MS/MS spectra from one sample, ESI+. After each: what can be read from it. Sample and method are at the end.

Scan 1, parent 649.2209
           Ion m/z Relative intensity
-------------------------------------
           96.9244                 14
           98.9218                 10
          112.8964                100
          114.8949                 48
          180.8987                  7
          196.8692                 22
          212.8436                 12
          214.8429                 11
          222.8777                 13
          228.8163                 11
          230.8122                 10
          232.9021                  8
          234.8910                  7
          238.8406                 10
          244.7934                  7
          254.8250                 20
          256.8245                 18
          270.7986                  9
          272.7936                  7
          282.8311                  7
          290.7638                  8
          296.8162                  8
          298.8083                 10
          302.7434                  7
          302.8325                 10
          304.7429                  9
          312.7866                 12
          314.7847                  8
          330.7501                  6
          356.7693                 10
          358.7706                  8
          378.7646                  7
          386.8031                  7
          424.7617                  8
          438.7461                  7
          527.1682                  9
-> Ion formula probably C24H41O20+. Much of the strong signal is not assigned to this ion. Retention 0.2 min.

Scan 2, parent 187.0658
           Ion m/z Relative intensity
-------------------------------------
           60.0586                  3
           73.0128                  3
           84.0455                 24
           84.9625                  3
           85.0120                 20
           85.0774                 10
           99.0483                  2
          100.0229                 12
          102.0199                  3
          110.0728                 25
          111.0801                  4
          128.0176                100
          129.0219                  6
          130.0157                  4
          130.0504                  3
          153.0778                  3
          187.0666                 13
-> Ion formula probably C6H11N4OS+. Confidence 0.70. Retention 0.3 min.
Peak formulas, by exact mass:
- m/z 187.0666 C6H11N4OS+ (precursor)
- m/z 128.0176 C5H6NOS+ loss of CH5N3
- m/z 110.0728 C5H8N3+ loss of CH3NOS
- m/z 100.0229 C4H6NS+ loss of C2H5N3O
- m/z 85.0774 C4H9N2+
- m/z 85.0120 C4H5S+
- m/z 84.0455 C4H6NO+

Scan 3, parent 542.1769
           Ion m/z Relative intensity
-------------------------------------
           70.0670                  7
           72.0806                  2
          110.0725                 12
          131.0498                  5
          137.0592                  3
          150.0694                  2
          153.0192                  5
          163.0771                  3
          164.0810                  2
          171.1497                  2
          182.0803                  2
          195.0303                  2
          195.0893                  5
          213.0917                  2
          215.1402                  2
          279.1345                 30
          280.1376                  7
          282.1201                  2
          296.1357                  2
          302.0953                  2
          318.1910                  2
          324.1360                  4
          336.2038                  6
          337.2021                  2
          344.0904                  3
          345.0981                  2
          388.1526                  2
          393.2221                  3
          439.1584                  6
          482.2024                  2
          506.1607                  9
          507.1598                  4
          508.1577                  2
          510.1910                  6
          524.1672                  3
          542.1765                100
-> Precursor loses H2O to 524.1672, 2 H2O to 506.1607. By mass alone: 72.0806 C4H10N+, 70.0670 C4H8N+. Commonly read as 70.0670 (proline immonium), though other structures fit. Formula: undetermined. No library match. Retention 2.9 min.

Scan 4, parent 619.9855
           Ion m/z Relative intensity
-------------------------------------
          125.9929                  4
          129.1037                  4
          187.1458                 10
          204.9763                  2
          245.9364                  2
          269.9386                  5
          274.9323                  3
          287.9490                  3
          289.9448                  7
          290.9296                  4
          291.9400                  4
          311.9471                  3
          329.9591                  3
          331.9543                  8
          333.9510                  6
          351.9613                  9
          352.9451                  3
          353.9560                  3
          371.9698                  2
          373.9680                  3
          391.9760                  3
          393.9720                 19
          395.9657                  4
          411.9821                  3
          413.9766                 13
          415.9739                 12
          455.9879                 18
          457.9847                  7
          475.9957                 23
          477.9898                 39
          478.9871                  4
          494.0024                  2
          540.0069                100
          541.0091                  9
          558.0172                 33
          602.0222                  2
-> Reads as inorganic or metal-containing ion. Confidence 0.80. Retention 3.4 min.

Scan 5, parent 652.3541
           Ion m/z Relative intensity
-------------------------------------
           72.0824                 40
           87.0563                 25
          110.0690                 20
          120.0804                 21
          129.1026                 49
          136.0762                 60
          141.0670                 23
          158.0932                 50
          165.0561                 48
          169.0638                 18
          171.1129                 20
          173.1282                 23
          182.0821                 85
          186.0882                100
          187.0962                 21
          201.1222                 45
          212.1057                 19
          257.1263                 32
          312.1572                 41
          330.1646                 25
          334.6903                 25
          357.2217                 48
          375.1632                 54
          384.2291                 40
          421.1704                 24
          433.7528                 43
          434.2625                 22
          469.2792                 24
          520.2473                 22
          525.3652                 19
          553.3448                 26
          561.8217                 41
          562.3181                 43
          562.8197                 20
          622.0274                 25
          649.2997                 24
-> By mass alone: 87.0563 C3H7N2O+, 72.0824 C4H10N+. Formula: undetermined. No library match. Retention 3.5 min.

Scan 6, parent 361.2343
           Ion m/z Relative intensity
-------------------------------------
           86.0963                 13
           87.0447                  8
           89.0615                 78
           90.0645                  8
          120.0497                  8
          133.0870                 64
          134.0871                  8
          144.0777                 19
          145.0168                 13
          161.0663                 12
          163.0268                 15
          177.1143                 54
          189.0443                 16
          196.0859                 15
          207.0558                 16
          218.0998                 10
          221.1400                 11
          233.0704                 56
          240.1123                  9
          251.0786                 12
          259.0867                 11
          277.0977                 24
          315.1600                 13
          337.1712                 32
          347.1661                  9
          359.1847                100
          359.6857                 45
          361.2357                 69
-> By mass alone: 89.0615 C4H9O2+, 87.0447 C4H7O2+, 86.0963 C5H12N+. Commonly read as 89.0615 (polyethylene glycol unit), though other structures fit. Formula: undetermined. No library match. Retention 3.6 min.

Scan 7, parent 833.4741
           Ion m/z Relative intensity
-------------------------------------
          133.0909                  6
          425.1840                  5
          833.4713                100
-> Ion formula probably C36H74NaO19+. A better scan would help confirm this. Retention 3.8 min.

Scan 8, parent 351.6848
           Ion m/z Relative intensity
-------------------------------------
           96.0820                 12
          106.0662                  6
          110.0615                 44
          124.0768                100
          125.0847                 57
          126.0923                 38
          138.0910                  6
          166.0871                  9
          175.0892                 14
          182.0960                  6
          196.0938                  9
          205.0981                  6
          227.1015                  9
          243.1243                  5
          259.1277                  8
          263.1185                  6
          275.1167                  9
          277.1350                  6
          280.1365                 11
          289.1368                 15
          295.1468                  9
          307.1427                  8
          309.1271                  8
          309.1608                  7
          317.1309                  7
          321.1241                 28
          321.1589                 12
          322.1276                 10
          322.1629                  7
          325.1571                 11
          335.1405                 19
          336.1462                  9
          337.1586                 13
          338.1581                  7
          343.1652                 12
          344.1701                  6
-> By mass alone: 106.0662 C7H8N+, 96.0820 C6H10N+. Formula: undetermined. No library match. Retention 4.4 min.

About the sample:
Organism or sample type: Homo sapiens
Acquired on: maXis
Preparation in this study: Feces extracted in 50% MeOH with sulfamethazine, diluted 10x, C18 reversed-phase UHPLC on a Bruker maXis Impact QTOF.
Sample: clinical group: HIV infection with opioid and methamphetamine addiction; method: C18 RP-UHPLC, Bruker maXis Impact; material: feces; extract: 50% methanol; treatment: with buffer
Title: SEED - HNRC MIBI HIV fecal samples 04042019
Keywords: CMI, SEED, HIV, fecal, Human
Accession: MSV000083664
